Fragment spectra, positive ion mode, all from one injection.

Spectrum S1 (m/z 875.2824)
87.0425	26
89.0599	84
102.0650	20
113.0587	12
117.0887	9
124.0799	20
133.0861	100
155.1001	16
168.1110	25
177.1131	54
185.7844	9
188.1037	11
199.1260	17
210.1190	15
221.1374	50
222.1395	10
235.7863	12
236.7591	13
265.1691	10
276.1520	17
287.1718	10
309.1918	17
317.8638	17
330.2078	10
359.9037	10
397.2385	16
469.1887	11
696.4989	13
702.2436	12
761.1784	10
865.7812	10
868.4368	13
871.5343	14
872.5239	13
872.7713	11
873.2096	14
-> Low-mass fragments fit 102.0650 C3H8N3O+, 89.0599 C4H9O2+. Possible markers: 89.0599 (polyethylene glycol unit). Eluted at 4.5 min.

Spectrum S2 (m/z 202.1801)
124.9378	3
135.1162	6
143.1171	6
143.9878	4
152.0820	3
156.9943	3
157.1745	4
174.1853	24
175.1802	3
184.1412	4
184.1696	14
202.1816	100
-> Neutral losses: H2O to 184.1696, CO to 174.1853. Tentative formulas, best first: C11H24NO2+, score 0.89. Top candidate: [M+H]+ of C11H23NO2. Assuming C11H24NO2+: fragment formulas: 184.1696 C11H22NO+, 174.1853 C10H24NO+, 135.1162 C10H15+. Eluted at 4.5 min.

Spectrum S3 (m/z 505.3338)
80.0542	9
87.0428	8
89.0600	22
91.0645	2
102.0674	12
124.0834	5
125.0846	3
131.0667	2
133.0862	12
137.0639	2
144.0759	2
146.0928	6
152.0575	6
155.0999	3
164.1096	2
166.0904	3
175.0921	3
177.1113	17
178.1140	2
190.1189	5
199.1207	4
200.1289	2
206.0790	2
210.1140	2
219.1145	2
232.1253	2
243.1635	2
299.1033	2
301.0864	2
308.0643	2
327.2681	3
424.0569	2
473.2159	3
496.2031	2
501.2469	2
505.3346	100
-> Low-mass fragments fit 144.0759 C5H10N3O2+, 89.0600 C4H9O2+. Possible markers: 89.0600 (polyethylene glycol unit). Eluted at 4.6 min.

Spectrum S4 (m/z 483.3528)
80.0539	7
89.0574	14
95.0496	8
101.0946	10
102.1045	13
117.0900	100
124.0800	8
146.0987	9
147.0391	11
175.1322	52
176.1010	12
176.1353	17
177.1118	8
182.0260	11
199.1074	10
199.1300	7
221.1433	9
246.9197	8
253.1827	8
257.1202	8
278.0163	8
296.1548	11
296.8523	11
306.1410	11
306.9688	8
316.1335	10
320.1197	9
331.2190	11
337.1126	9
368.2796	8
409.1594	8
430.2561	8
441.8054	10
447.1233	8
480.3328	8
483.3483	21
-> Tentatively PPG (8), CC(O)COC(C)COC(C)COC(C)COC(C)COC(C)COC(C)COC(C)CO (C24H50O9, [M+H]+). Likely class: Organooxygen compounds. Confidence 0.51. Eluted at 4.6 min.
Peaks:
95.0496 C6H7O+
117.0900 C6H13O2+
175.1322 C9H19O3+
483.3483 precursor
Chance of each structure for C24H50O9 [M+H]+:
PPG (8), CC(O)COC(C)COC(C)COC(C)COC(C)COC(C)COC(C)COC(C)CO, p=51%
CC(O)COC(C)COC(C)COC(C)COCC(C)OCC(C)OCC(C)OCC(C)O, p=7%
something else, p=42%

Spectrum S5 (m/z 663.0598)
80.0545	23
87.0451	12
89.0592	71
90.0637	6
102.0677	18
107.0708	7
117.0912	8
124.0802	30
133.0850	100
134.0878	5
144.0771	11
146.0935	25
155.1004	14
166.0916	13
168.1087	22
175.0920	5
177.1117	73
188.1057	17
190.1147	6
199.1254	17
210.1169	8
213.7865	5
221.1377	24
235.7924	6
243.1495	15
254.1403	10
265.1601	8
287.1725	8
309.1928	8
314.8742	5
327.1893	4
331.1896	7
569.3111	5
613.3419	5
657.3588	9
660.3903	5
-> Low-mass fragments fit 117.0912 C6H13O2+, 107.0708 C4H11O3+, 89.0592 C4H9O2+. Possible markers: 89.0592 (polyethylene glycol unit). Eluted at 4.6 min.

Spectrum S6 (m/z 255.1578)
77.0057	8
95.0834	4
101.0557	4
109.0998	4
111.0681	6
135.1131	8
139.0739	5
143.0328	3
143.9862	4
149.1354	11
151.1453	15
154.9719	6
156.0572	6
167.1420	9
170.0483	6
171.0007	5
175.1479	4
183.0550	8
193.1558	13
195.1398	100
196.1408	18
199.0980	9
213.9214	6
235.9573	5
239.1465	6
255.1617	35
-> Best ion formula, uncertain: C14H23O4+. This scan alone may not settle the call. Eluted at 4.7 min.

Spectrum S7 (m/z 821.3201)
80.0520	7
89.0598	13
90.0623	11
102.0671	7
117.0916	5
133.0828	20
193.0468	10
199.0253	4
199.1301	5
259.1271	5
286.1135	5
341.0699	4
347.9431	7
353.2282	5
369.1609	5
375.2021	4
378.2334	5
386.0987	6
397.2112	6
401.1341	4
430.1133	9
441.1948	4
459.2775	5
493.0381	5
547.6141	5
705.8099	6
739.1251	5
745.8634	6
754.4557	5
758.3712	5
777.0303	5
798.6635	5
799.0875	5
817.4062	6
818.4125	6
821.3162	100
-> Low-mass fragments fit 117.0916 C6H13O2+, 89.0598 C4H9O2+. Possible markers: 89.0598 (polyethylene glycol unit). Eluted at 4.7 min.

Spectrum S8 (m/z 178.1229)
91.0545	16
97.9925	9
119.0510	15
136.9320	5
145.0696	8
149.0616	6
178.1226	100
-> The ion is C11H16NO+. Eluted at 4.7 min.

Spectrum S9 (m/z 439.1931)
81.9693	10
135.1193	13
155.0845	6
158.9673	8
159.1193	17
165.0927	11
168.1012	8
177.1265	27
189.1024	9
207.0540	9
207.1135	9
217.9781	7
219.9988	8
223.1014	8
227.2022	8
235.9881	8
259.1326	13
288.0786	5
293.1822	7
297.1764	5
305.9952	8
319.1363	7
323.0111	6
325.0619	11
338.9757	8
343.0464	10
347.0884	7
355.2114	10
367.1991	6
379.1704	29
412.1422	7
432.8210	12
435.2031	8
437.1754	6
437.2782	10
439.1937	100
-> Best ion formula, uncertain: C20H32NaO9+. This scan alone may not settle the call. Eluted at 4.7 min.

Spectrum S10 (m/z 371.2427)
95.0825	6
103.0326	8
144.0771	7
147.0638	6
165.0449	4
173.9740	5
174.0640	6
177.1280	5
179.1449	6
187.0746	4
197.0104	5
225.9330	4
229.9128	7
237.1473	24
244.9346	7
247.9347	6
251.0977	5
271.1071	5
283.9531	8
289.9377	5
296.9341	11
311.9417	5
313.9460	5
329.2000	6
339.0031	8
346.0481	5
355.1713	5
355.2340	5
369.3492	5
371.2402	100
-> Best ion formula, uncertain: C20H35O6+. Eluted at 4.8 min.

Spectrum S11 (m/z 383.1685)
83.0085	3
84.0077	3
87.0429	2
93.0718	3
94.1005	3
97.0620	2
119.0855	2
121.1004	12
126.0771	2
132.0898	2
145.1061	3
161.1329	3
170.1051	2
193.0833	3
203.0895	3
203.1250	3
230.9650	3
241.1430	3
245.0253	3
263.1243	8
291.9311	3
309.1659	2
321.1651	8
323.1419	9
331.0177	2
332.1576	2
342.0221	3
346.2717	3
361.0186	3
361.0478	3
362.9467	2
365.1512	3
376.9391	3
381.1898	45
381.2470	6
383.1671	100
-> Best ion formula, uncertain: C17H28NaO8+. This scan alone may not settle the call. Eluted at 4.8 min.

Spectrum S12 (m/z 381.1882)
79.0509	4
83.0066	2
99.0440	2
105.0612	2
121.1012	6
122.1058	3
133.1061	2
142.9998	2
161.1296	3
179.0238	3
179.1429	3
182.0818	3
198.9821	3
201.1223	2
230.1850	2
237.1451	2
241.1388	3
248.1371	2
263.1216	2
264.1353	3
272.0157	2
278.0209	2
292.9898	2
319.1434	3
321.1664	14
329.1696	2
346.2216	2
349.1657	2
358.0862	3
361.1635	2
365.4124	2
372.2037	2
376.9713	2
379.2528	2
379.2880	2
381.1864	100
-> Best ion formula, uncertain: C18H30NaO7+. Eluted at 4.8 min.

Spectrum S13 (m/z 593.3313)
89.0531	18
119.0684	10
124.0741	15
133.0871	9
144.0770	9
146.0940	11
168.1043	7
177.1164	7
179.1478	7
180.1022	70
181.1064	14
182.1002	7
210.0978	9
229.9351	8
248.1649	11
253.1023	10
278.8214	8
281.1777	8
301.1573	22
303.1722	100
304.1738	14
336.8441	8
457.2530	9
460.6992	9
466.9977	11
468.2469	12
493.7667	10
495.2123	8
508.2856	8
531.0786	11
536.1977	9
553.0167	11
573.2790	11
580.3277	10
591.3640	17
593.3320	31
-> C33H45N4O6+; most likely C33H44N4O6 as [M+H]+. No structure assigned. Confidence 0.88. Eluted at 4.9 min.
Peaks:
124.0741 C5H8N4+•
144.0770 C5H10N3O2+
180.1022 C10H14NO2+
210.0978 C7H16NO6+
248.1649 C15H22NO2+
253.1023 C20H13+
301.1573 C22H21O+
468.2469 C26H34N3O5+
580.3277 C32H44N4O6+•
593.3320 precursor
Chance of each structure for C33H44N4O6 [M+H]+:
Urobilinogen, CCC1=C(C)C(Cc2[nH]c(Cc3[nH]c(CC4NC(=O)C(C)=C4CC)c(C)c3CCC(=O)O)c(CCC(=O)O)c2C)NC1=O, p=46%
something else, p=54%

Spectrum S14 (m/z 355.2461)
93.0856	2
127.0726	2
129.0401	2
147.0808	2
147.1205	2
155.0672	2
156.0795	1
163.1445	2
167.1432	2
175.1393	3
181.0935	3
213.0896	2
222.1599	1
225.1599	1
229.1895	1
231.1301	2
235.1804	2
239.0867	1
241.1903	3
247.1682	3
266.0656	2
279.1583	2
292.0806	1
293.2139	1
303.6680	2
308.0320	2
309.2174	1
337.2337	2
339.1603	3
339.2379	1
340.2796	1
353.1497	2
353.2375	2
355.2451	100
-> The ion is C18H36NaO5+. This ion alone may not settle the call. Eluted at 4.9 min.

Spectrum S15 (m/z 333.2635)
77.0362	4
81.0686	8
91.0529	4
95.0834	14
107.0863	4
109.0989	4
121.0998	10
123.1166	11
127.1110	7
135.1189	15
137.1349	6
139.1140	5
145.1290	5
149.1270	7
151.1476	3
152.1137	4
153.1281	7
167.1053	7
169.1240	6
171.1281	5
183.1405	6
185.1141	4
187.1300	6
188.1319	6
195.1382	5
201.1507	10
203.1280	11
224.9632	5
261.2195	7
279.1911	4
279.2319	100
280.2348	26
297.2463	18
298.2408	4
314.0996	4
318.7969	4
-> The ion is C18H37O5+. This scan alone may not settle the call. Confidence 0.96. Eluted at 4.9 min.
Peaks:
107.0863 C8H11+
123.1166 C9H15+
127.1110 C8H15O+
153.1281 C10H17O+
167.1053 C10H15O2+
203.1280 C10H19O4+
261.2195 C18H29O+
279.2319 C18H31O2+
Chance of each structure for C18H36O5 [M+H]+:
9,10,12-trihydroxyoctadecanoic acid, CCCCCCC(O)CC(O)C(O)CCCCCCCC(=O)O, p=7%
Isophloionolic acid, O=C(O)CCCCCCCC(O)C(O)CCCCCCCCO, p=6%
9,10,13-trihydroxystearic acid, CCCCCC(O)CCC(O)C(O)CCCCCCCC(=O)O, p=4%
something else, p=83%

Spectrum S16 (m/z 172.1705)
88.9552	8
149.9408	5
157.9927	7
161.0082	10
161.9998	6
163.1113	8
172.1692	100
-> Best ion formula, uncertain: C10H22NO+. This scan alone may not settle the call. Eluted at 5.0 min.

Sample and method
Organism or sample type: Homo sapiens
MS platform: maXis impact HD
Preparation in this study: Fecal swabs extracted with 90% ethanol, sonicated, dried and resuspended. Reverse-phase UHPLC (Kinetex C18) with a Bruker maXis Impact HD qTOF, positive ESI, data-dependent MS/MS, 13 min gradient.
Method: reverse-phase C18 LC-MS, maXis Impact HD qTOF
Extract: 90% ethanol-water
Material: stool (fecal swab)
Data set: American Gut Phase 1 - Metabolomics
